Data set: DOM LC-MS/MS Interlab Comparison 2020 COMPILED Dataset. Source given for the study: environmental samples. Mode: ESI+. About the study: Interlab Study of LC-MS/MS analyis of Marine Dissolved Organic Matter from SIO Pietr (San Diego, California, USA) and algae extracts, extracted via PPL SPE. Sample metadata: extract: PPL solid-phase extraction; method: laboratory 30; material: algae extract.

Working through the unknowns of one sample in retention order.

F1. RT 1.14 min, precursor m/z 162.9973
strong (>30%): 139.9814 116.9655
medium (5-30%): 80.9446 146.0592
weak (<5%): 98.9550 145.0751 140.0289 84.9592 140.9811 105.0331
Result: Reads as inorganic or metal-containing ion.

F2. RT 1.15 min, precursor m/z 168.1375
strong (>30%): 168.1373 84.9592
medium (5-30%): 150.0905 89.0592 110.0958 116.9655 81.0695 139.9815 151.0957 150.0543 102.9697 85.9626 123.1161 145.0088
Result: The ion is C10H18NO+.

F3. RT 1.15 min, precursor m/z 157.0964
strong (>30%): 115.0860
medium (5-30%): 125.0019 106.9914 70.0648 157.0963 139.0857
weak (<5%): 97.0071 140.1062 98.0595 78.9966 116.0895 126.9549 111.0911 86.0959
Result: Likely formula C7H12N2O2 ([M+H]+, ion C7H13N2O2+).
Peak assignments: 157.0963 C7H13N2O2+ precursor | 139.0857 C7H11N2O+ | 115.0860 C5H11N2O+ | 70.0648 C4H8N+
Ranked candidates for C7H12N2O2 [M+H]+: CC(=O)NC1CCCNC1=O 0.33 | none of these 0.67

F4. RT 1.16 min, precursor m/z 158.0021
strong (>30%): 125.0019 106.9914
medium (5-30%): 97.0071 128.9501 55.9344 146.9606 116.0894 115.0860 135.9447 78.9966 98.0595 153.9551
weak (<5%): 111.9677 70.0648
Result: Not annotated.

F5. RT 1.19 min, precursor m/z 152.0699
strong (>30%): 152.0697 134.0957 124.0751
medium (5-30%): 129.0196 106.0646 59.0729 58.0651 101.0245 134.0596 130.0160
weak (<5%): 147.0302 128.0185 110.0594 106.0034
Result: The ion is C8H10NO2+.

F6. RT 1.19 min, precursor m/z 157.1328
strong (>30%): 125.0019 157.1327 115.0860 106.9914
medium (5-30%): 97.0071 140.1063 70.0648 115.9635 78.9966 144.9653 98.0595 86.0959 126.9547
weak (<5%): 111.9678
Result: The ion is C8H17N2O+. A better scan would help confirm this. Much of the strong signal is not assigned to this ion.

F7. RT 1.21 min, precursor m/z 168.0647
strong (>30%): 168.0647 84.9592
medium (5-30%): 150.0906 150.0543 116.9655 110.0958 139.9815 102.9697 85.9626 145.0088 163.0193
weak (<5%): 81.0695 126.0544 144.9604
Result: Likely formula C8H9NO3 ([M+H]+, ion C8H10NO3+).

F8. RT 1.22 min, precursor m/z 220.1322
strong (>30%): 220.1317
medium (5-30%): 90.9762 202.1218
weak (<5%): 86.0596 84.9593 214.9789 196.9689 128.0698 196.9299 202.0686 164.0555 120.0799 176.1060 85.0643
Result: Best ion formula, uncertain: C13H18NO2+.

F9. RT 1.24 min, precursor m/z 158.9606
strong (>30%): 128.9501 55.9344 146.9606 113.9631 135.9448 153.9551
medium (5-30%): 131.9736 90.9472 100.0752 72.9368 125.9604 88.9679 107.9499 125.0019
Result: Reads as inorganic or metal-containing ion.

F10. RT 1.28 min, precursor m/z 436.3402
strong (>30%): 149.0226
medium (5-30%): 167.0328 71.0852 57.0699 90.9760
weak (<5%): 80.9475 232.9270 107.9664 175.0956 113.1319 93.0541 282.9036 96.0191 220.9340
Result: Likely formula C26H42O4 ([M+NH4]+, ion C26H46NO4+). Class: Benzene and substituted derivatives.
Peak assignments: 167.0328 C8H7O4+ | 149.0226 C8H5O3+ | 71.0852 C5H11+ | 57.0699 C4H9+
Ranked candidates for C26H42O4 [M+NH4]+: Dinonyl phthalate, CCCCCCCCCOC(=O)c1ccccc1C(=O)OCCCCCCCCC 0.11 | Octyl decyl phthalate, CCCCCCCCCCOC(=O)c1ccccc1C(=O)OCCCCCCCC 0.05 | 1-O-heptyl 2-O-undecyl benzene-1,2-dicarboxylate, CCCCCCCCCCCOC(=O)c1ccccc1C(=O)OCCCCCCC 0.04 | bis(2-ethylheptyl) benzene-1,2-dicarboxylate, CCCCCC(CC)COC(=O)c1ccccc1C(=O)OCC(CC)CCCCC 0.03 | none of these 0.77

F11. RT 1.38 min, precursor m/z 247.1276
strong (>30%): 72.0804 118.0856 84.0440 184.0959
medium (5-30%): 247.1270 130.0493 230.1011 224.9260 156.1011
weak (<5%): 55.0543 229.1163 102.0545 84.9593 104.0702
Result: [M+H]+ of C10H18N2O5, probably gamma-glutamylvaline, CC(C)C(NC(=O)CCC(N)C(=O)O)C(=O)O. Class: Carboxylic acids and derivatives.
Peak assignments: 247.1270 C10H19N2O5+ precursor | 230.1011 C10H16NO5+ | 184.0959 C9H14NO3+ | 156.1011 C8H14NO2+ | 130.0493 C5H8NO3+ (piece *C(=O)CCC(N)C(=O)O) | 118.0856 C5H12NO2+ (piece *NC(C(=O)O)C(C)C) | 84.0440 C4H6NO+ | 72.0804 C4H10N+ valine immonium
Ranked candidates for C10H18N2O5 [M+H]+: gamma-glutamylvaline, CC(C)C(NC(=O)CCC(N)C(=O)O)C(=O)O 0.71 | 2-amino-5-[[(1S)-1-carboxybutyl]amino]-5-oxopentanoic acid, CCCC(NC(=O)CCC(N)C(=O)O)C(=O)O 0.04 | none of these 0.25

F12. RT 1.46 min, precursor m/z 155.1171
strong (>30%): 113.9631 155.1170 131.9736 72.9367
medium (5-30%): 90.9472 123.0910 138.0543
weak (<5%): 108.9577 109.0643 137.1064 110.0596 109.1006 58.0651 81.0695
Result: Best ion formula, uncertain: C8H15N2O+. Much of the strong signal is not assigned to this ion.

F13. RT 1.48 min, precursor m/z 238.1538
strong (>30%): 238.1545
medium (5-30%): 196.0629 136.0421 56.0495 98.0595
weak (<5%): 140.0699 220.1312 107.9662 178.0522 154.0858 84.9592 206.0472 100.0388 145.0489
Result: Best ion formula, uncertain: C12H20N3O2+. Another ion of the same compound would help confirm this.

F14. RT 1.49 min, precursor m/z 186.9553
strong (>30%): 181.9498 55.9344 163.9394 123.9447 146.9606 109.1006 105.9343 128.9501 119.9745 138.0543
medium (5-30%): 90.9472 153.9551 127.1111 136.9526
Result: Reads as inorganic or metal-containing ion.

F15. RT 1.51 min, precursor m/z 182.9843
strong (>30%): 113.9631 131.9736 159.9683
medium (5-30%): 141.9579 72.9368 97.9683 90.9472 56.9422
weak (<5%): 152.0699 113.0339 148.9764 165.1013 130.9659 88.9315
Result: Reads as inorganic or metal-containing ion.
